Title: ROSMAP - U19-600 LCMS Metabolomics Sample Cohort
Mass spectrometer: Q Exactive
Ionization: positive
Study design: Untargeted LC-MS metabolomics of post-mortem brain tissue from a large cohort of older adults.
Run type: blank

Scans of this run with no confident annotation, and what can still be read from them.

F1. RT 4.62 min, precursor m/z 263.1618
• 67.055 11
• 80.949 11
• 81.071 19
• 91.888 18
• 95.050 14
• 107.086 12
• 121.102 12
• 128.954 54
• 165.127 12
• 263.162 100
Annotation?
C14H24NaO3+; most likely C14H24O3 as [M+Na]+. No structure assigned. Another ion of the same compound would help confirm this.

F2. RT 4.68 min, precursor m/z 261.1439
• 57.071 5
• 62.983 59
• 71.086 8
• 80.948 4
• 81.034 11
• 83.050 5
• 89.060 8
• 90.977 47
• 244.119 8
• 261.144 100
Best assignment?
Likely inorganic or metal-containing ion.

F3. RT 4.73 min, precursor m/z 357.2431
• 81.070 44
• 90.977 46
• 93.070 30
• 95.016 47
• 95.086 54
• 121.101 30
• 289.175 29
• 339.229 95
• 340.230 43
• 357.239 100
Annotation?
Low-mass fragments fit 121.101 C9H13+, 95.086 C7H11+, 81.070 C6H9+.

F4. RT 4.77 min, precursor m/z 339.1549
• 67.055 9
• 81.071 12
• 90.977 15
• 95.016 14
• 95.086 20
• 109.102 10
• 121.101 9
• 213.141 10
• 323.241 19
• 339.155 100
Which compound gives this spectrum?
Ion formula probably C16H23N2O6+. The call may need more than this one scan.

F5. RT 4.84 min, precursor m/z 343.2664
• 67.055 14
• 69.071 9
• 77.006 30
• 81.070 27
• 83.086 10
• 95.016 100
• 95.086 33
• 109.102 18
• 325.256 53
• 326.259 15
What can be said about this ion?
Fragment formulas: 95.086 C7H11+, 95.016 C2H7O2S+, 81.070 C6H9+, 77.006 C2H5OS+. Ion formula probably C20H39O2S+.
Candidates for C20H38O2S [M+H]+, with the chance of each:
- CCCCCC=CCC=CCCCCCCCCS(=O)CCO (in silico) 16%
- not listed 84%

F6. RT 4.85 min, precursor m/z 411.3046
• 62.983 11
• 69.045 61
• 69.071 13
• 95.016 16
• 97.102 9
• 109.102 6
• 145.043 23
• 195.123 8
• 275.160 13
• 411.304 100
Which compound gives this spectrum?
Low-mass fragments fit 97.102 C7H13+, 69.071 C5H9+, 69.045 C3H5N2+.

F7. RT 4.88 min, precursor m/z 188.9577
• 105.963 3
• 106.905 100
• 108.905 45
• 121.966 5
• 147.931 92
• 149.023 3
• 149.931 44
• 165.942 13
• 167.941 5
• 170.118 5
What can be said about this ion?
Likely inorganic or metal-containing ion.

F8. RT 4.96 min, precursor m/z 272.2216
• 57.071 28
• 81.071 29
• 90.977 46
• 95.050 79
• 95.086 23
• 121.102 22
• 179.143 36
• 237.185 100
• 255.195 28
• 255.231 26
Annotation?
Ion formula probably C15H30NO3+.

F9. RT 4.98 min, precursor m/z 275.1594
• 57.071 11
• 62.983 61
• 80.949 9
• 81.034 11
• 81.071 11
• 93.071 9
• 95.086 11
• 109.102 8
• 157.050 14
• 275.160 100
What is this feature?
Low-mass fragments fit 95.086 C7H11+, 81.071 C6H9+, 81.034 C5H5O+.

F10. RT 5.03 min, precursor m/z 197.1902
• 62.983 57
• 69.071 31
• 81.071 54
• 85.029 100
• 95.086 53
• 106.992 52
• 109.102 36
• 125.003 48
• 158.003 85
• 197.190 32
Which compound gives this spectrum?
Ion formula probably C13H25O+.

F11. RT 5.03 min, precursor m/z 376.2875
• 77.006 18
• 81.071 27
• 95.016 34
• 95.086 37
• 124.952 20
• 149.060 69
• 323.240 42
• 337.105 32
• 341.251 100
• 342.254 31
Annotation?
Losses from the precursor: H2O + NH3 to 341.251. Low-mass fragments fit 95.086 C7H11+, 81.071 C6H9+.

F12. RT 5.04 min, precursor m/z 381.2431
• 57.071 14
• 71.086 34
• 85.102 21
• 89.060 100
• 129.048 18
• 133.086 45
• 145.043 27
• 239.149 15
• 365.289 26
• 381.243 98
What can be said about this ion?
Low-mass fragments fit 133.086 C6H13O3+, 89.060 C4H9O2+, 71.086 C5H11+. Commonly read as 133.086 (polyethylene glycol unit), 89.060 (polyethylene glycol unit), though other structures fit.

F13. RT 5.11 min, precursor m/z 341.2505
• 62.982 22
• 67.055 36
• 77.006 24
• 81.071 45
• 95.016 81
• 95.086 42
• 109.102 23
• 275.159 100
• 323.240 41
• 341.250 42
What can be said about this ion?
Losses from the precursor: H2O to 323.240. Low-mass fragments fit 109.102 C8H13+, 95.086 C7H11+, 81.071 C6H9+.

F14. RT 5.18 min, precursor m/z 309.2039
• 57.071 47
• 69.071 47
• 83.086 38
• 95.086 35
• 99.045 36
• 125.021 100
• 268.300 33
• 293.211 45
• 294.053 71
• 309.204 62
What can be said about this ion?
Peaks explained: 125.021 C4H6NaO3+, 69.071 C5H9+. Ion formula probably C16H30NaO4+.

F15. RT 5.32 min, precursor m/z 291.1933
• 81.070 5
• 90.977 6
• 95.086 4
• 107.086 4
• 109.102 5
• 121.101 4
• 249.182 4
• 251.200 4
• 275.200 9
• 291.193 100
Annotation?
C16H28NaO3+; most likely C16H28O3 as [M+Na]+. No structure assigned. Another ion of the same compound would help confirm this.
